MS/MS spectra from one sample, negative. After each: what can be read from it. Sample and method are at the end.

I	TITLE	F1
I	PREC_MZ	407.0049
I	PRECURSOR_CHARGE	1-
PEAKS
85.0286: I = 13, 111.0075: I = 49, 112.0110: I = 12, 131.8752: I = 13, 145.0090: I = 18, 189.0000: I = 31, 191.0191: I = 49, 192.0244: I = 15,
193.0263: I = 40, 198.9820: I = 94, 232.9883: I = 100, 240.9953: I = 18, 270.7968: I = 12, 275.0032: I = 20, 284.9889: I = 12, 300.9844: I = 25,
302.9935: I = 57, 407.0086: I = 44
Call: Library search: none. No confident formula. It comes off at 2.3 min. Energy setting: 40.

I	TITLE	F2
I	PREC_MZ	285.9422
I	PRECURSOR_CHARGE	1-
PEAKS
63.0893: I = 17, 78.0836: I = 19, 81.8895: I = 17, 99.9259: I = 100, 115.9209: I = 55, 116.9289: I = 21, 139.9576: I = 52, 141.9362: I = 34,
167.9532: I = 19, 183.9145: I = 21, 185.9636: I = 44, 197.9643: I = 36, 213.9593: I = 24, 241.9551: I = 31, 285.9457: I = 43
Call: Reads as inorganic or metal-containing ion. It comes off at 2.3 min. Energy setting: 40.

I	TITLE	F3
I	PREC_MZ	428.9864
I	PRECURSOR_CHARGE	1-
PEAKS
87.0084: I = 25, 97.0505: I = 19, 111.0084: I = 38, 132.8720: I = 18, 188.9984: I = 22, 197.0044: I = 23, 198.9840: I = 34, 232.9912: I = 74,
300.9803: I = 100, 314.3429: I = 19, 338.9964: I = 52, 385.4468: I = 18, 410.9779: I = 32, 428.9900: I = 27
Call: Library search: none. No confident formula. It comes off at 2.3 min. Energy setting: 40.

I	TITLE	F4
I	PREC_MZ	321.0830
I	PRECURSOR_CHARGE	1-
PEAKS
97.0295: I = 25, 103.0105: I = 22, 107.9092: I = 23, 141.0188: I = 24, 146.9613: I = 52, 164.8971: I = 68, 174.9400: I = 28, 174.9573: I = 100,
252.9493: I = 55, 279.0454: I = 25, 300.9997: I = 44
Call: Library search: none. No confident formula. The spectrum may be mixed. It comes off at 2.3 min. Energy setting: 40.

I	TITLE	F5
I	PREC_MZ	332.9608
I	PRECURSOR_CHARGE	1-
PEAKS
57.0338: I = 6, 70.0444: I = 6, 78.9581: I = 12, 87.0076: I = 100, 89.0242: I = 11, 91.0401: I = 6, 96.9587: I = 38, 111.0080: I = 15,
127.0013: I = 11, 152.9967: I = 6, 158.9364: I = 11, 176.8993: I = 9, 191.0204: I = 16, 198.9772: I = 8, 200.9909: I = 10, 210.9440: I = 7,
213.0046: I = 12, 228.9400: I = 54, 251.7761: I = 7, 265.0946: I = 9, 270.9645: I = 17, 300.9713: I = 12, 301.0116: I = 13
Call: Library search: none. No confident formula. The spectrum may be mixed. It comes off at 2.3 min. Energy setting: 40.

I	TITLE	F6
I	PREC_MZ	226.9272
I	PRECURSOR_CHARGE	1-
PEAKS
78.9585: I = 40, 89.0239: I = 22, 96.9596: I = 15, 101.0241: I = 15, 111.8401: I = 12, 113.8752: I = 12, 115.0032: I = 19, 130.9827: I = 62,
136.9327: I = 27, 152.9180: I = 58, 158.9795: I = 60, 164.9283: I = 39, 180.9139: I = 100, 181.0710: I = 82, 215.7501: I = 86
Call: Reads as inorganic or metal-containing ion. The spectrum may be mixed. It comes off at 2.3 min. Energy setting: 40.

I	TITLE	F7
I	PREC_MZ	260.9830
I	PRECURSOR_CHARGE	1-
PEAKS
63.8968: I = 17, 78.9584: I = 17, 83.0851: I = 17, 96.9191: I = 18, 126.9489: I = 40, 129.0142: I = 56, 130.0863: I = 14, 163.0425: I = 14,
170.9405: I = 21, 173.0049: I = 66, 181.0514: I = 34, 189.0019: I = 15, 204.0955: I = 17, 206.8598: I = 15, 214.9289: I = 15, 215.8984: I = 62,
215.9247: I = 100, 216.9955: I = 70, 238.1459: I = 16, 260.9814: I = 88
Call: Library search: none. No confident formula. Losses from the precursor: C2H7N to 215.9247. The spectrum may be mixed. It comes off at 2.3 min. Energy setting: 40.

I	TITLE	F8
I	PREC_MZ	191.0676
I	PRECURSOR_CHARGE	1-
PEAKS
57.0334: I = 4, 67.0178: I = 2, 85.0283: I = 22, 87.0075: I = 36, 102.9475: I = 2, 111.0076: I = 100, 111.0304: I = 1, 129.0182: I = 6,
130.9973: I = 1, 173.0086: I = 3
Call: Assigned ions: 129.0182 C5H5O4-, 111.0076 C5H3O3-, 87.0075 C3H3O3-, 85.0283 C4H5O2-, 57.0334 C3H5O-. Ion formula probably C6H11N2O5-. The spectrum may be mixed. It comes off at 2.3 min. Energy setting: 40.

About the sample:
Sample origin: Triticum aestivum
Acquired on: Thermo Q Exactive HF-X Orbitrap
Extract: 80% methanol
Material: grain
Strain: Zhoumai 22
Method: negative polarity, C18
This injection: chromatography: Reversed phase; Thermo Hypersil GOLD C18 (100 x 2.1mm, 1.9um); cultivar: ZM22
Title: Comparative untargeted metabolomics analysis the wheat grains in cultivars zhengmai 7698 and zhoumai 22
